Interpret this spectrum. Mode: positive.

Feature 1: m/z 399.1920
59.0497 = 8 = C3H7O+, 85.0286 = 4 = C4H5O2+, 131.0705 = 7 = C6H11O3+, 150.0917 = 4 = C9H12NO+, 174.0916 = 19 = C11H12NO+, 181.0861 = 45 = C10H13O3+, 189.1024 = 54 = C11H13N2O+, 198.0915 = 14 = C13H12NO+, 201.1023 = 33 = C12H13N2O+, 223.0969 = 11 = C12H15O4+, 226.0865 = 5 = C14H12NO2+, 244.0968 = 7 = C14H14NO3+, 253.0973 = 6 = C15H13N2O2+, 258.1126 = 24 = C15H16NO3+, 321.1598 = 59 = C20H21N2O2+ (loss of C2H6O3), 322.1655 = 8, 339.1095 = 5, 339.1709 = 10 = C20H23N2O3+ (loss of C2H4O2), 349.1553 = 22 = C21H21N2O3+ (loss of CH6O2), 381.1815 = 71 = C22H25N2O4+ (loss of H2O), 382.1851 = 6, 399.1921 = 100 = C22H27N2O5+ (precursor)
-> [M+H]+ of C22H26N2O5; a weak lead is COC(=O)C12CC3CC(C(C)O)C1N(CCc1c2[nH]c2ccc(OC)cc12)C3=O or something close to it. Retention 3.2 min.
Candidates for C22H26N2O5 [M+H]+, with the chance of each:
- COC(=O)C12CC3CC(C(C)O)C1N(CCc1c2[nH]c2ccc(OC)cc12)C3=O: 0.33
- CCC1CC2(O)CC3(C(=O)OC)c4[nH]c5ccc(OC)cc5c4CCN(C2=O)C13 (in silico): 0.03
- none of these: 0.64

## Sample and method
Organism: Homo sapiens
Acquired on: Q Exactive
Clinical group: healthy
Extract: methanol
Method: C18 positive ESI, Q Exactive
Material: urine
Title: Amerindians UrbanizationGradient
